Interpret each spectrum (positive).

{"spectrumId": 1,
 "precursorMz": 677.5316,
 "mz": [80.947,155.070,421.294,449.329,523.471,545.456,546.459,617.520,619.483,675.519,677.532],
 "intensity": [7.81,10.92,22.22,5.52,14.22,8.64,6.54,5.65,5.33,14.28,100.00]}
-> Tentative composition C39H74NaO7+. Observed at 11.8 min.
Peaks:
677.532: C39H74NaO7+ precursor
617.520: C39H69O5+
545.456: C33H62NaO4+
421.294: C23H42NaO5+
155.070: C8H11O3+

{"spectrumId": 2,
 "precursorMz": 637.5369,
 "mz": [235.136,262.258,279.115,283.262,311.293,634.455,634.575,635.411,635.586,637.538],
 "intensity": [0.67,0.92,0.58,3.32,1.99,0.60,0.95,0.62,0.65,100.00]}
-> Tentative composition C39H73O6+. This scan alone may not settle the call. Observed at 11.8 min.
Peaks:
637.538: C39H73O6+ precursor
311.293: C20H39O2+
283.262: C18H35O2+

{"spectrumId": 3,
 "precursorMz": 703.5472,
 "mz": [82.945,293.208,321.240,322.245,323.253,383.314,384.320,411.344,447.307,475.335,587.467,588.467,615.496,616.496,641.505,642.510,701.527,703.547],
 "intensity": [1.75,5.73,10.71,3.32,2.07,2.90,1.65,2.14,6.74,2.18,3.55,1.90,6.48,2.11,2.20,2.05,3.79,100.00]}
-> Tentative composition C41H76NaO7+. Observed at 11.3 min.
Peaks:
703.547: C41H76NaO7+ precursor
587.467: C35H64NaO5+
447.307: C25H44NaO5+
321.240: C18H34NaO3+
293.208: C16H30NaO3+

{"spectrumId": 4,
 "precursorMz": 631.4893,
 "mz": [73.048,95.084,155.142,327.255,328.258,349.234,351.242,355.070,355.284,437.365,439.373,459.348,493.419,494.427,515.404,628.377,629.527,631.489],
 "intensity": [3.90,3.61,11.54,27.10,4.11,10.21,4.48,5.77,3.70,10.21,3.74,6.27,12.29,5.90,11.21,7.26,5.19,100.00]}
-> Tentative composition C37H68NaO6+. Observed at 11.5 min.
Peaks:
631.489: C37H68NaO6+ precursor
515.404: C31H56NaO4+
459.348: C27H48NaO4+
439.373: C25H52NaO4+
437.365: C27H49O4+
349.234: C19H34NaO4+
327.255: C19H35O4+

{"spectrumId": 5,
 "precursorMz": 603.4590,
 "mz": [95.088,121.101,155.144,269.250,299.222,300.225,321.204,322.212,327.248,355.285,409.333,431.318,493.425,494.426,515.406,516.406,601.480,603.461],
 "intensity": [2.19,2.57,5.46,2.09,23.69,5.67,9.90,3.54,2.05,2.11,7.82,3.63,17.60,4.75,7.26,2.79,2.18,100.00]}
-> Tentative composition C35H64NaO6+. Observed at 11.1 min.
Peaks:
603.461: C35H64NaO6+ precursor
515.406: C31H56NaO4+
355.285: C21H39O4+
299.222: C17H31O4+
155.144: C10H19O+
121.101: C9H13+

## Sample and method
Organism or sample type: Homo sapiens
MS platform: maXis
Run details: material: saliva; time: time point 4; extract: methanol
Project: SEED - Saliva Metabolomics
